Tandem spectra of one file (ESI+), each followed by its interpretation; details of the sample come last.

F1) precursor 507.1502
m/z 477.0719 intensité 9, m/z 345.0975 intensité 39 = C18H17O7+ (C6H10O5 lost), m/z 327.0874 intensité 48 = C18H15O6+ (C6H12O6 lost), m/z 309.0765 intensité 12 = C18H13O5+ (C6H14O7 lost), m/z 285.0754 intensité 100 = C16H13O5+, m/z 280.8204 intensité 8, m/z 267.0638 intensité 16, m/z 266.0753 intensité 51, m/z 205.0471 intensité 73, m/z 202.1038 intensité 7, m/z 177.0545 intensité 14 = C10H9O3+, m/z 165.0548 intensité 19 = C9H9O3+, m/z 127.0335 intensité 7, m/z 85.0291 intensité 11 = C4H5O2+
Identity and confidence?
Best ion formula, uncertain: C24H27O12+. Confidence 0.89. It comes off at 4.4 min.
Ranked candidates for C24H26O12 [M+H]+: 0.13 COc1cc(O)c2c(=O)cc(C3(OC(C)=O)C=CC(OC4OC(CO)C(O)C(O)C4O)C=C3)oc2c1 | 0.87 something else

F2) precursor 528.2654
m/z 163.0599 intensité 37 = C6H11O5+, m/z 145.0495 intensité 100 = C6H9O4+, m/z 127.0390 intensité 42 = C6H7O3+, m/z 111.0805 intensité 9 = C7H11O+, m/z 108.0936 intensité 9, m/z 107.0859 intensité 17 = C8H11+, m/z 97.0287 intensité 21 = C5H5O2+, m/z 93.0704 intensité 52 = C7H9+, m/z 91.0548 intensité 14 = C7H7+, m/z 91.0396 intensité 9 = C3H7O3+, m/z 85.0289 intensité 94 = C4H5O2+, m/z 81.0704 intensité 24 = C6H9+, m/z 69.0340 intensité 8 = C4H5O+, m/z 59.0499 intensité 9 = C3H7O+
Annotation?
Likely formula C22H38O13 ([M+NH4]+, ion C22H42NO13+). Confidence 0.79. It comes off at 4.4 min.

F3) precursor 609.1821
m/z 463.1232 intensité 59 = C22H23O11+ (C6H10O4 lost), m/z 445.1124 intensité 61 = C22H21O10+ (C6H12O5 lost), m/z 427.1020 intensité 52 = C22H19O9+ (C6H14O6 lost), m/z 409.0914 intensité 38, m/z 397.0915 intensité 53 = C21H17O8+, m/z 391.0810 intensité 9, m/z 379.0806 intensité 6, m/z 367.0810 intensité 73 = C20H15O7+, m/z 353.1015 intensité 6 = C20H17O6+, m/z 343.0809 intensité 100 = C18H15O7+, m/z 313.0703 intensité 68 = C17H13O6+, m/z 129.0547 intensité 9 = C6H9O3+, m/z 85.0289 intensité 30 = C4H5O2+, m/z 71.0498 intensité 24 = C4H7O+
What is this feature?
[M+H]+ of C28H32O15; a weak lead is COc1cc(-c2cc(=O)c3c(O)c(C4OC(CO)C(O)C(O)C4OC4OC(C)C(O)C(O)C4O)c(O)cc3o2)ccc1O or something close to it. Class: Flavonoids. Confidence 0.53. It comes off at 4.4 min.
Ranked candidates for C28H32O15 [M+H]+: 0.08 COc1cc(-c2cc(=O)c3c(O)c(C4OC(CO)C(O)C(O)C4OC4OC(C)C(O)C(O)C4O)c(O)cc3o2)ccc1O | 0.05 COc1ccc(-c2cc(=O)c3c(O)c(C4OC(CO)C(O)C(O)C4OC4OC(C)C(O)C(O)C4O)c(O)cc3o2)cc1O (in silico) | 0.03 COc1cc2oc(-c3ccc(O)c(O)c3)cc(=O)c2c(O)c1C1OC(CO)C(O)C(O)C1OC1OC(C)C(O)C(O)C1O | 0.84 something else

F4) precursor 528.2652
m/z 318.0129 intensité 5, m/z 163.0602 intensité 27 = C6H11O5+, m/z 145.0494 intensité 100 = C6H9O4+, m/z 130.8533 intensité 5, m/z 127.0393 intensité 41 = C6H7O3+, m/z 107.0864 intensité 15 = C8H11+, m/z 97.0292 intensité 19 = C5H5O2+, m/z 95.0861 intensité 8 = C7H11+, m/z 93.0704 intensité 53 = C7H9+, m/z 91.0549 intensité 14 = C7H7+, m/z 85.0290 intensité 82 = C4H5O2+, m/z 81.0708 intensité 22 = C6H9+, m/z 69.0345 intensité 7 = C4H5O+, m/z 59.0500 intensité 8 = C3H7O+
Which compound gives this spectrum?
Likely formula C22H38O13 ([M+NH4]+, ion C22H42NO13+). Confidence 0.79. It comes off at 4.4 min.

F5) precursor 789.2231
m/z 627.1703 intensité 21 = C31H31O14+ (C6H10O5 lost), m/z 379.1020 intensité 100 = C18H19O9+, m/z 249.0755 intensité 49 = C13H13O5+, m/z 235.0599 intensité 10 = C12H11O5+, m/z 217.0494 intensité 47 = C12H9O4+
What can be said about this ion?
Best ion formula, uncertain: C37H41O19+. A better scan would help confirm this. Confidence 0.63. It comes off at 4.6 min.

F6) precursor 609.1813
m/z 463.1233 intensité 56 = C22H23O11+ (C6H10O4 lost), m/z 445.1129 intensité 53 = C22H21O10+ (C6H12O5 lost), m/z 427.1021 intensité 40 = C22H19O9+ (C6H14O6 lost), m/z 409.0916 intensité 32, m/z 397.0916 intensité 43 = C21H17O8+, m/z 381.0988 intensité 5 = C21H17O7+, m/z 367.0816 intensité 65 = C20H15O7+, m/z 343.0811 intensité 100 = C18H15O7+, m/z 313.0706 intensité 59 = C17H13O6+, m/z 301.0721 intensité 4 = C16H13O6+, m/z 129.0550 intensité 9 = C6H9O3+, m/z 85.0290 intensité 21 = C4H5O2+, m/z 71.0499 intensité 16 = C4H7O+
What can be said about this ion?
[M+H]+ of C28H32O15; a weak lead is COc1cc(-c2cc(=O)c3c(O)c(C4OC(CO)C(O)C(O)C4OC4OC(C)C(O)C(O)C4O)c(O)cc3o2)ccc1O or something close to it. Class: Flavonoids. Confidence 0.53. It comes off at 4.4 min.
Ranked candidates for C28H32O15 [M+H]+: 0.08 COc1cc(-c2cc(=O)c3c(O)c(C4OC(CO)C(O)C(O)C4OC4OC(C)C(O)C(O)C4O)c(O)cc3o2)ccc1O | 0.05 COc1ccc(-c2cc(=O)c3c(O)c(C4OC(CO)C(O)C(O)C4OC4OC(C)C(O)C(O)C4O)c(O)cc3o2)cc1O (in silico) | 0.03 COc1cc2oc(-c3ccc(O)c(O)c3)cc(=O)c2c(O)c1C1OC(CO)C(O)C(O)C1OC1OC(C)C(O)C(O)C1O | 0.84 something else

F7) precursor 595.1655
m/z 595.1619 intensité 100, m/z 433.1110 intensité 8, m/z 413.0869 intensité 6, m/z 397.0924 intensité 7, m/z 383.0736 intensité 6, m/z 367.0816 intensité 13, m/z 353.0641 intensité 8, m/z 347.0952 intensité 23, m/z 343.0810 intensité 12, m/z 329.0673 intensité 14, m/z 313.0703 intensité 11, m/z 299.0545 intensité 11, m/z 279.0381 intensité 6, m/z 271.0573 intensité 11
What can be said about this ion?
Mass differences fit C6H10O5 to 433.1110. No formula scored well. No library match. It comes off at 4.4 min.

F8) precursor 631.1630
m/z 631.1627 intensité 100 = C28H32NaO15+ precursor, m/z 511.1207 intensité 7 = C24H24NaO11+ (C4H8O4 lost), m/z 485.1050 intensité 85 = C22H22NaO11+ (C6H10O4 lost), m/z 467.0950 intensité 61 = C22H20NaO10+ (C6H12O5 lost), m/z 449.0835 intensité 8 = C22H18NaO9+ (C6H14O6 lost), m/z 395.0733 intensité 10 = C19H16NaO8+, m/z 384.1516 intensité 23, m/z 383.1481 intensité 8, m/z 365.0638 intensité 7 = C18H14NaO7+
Annotation?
[M+Na]+ of C28H32O15; a weak lead is COc1cc(-c2cc(=O)c3c(O)c(C4OC(CO)C(O)C(O)C4OC4OC(C)C(O)C(O)C4O)c(O)cc3o2)ccc1O or something close to it. Confidence 0.52. It comes off at 4.4 min.

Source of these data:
Organism: Aloe camperi
Mass spectrometer: Orbitrap Fusion
Study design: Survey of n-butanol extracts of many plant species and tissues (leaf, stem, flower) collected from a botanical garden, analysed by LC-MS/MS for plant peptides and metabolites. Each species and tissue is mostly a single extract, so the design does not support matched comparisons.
Material: leaf
Setting: botanical garden, adult live plants
Data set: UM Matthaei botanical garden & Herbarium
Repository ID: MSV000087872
